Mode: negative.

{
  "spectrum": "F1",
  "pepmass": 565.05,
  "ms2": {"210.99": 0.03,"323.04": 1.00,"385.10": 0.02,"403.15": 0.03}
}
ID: [M-H]- of C15H24N2O17P2; probably Uridine diphosphate glucose, O=c1nc(O)ccn1C1OC(COP(=O)(O)OP(=O)(O)OC2OC(CO)C(O)C(O)C2O)C(O)C1O or a near isomer.
Structure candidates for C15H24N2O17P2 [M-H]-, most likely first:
Uridine diphosphate glucose, O=c1nc(O)ccn1C1OC(COP(=O)(O)OP(=O)(O)OC2OC(CO)C(O)C(O)C2O)C(O)C1O: 48%
something else: 52%

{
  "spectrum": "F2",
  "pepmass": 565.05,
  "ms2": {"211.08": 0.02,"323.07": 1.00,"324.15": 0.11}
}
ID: [M-H]- of C15H24N2O17P2; probably Uridine diphosphate glucose, O=c1nc(O)ccn1C1OC(COP(=O)(O)OP(=O)(O)OC2OC(CO)C(O)C(O)C2O)C(O)C1O or a near isomer. This scan alone may not settle the call.
Structure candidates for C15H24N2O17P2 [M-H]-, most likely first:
Uridine diphosphate glucose, O=c1nc(O)ccn1C1OC(COP(=O)(O)OP(=O)(O)OC2OC(CO)C(O)C(O)C2O)C(O)C1O: 34%
something else: 66%

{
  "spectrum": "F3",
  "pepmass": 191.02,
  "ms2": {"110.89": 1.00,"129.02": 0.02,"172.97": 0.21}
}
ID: Best ion formula, uncertain: C6H7O7-.

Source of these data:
MS platform: LTQ-FT
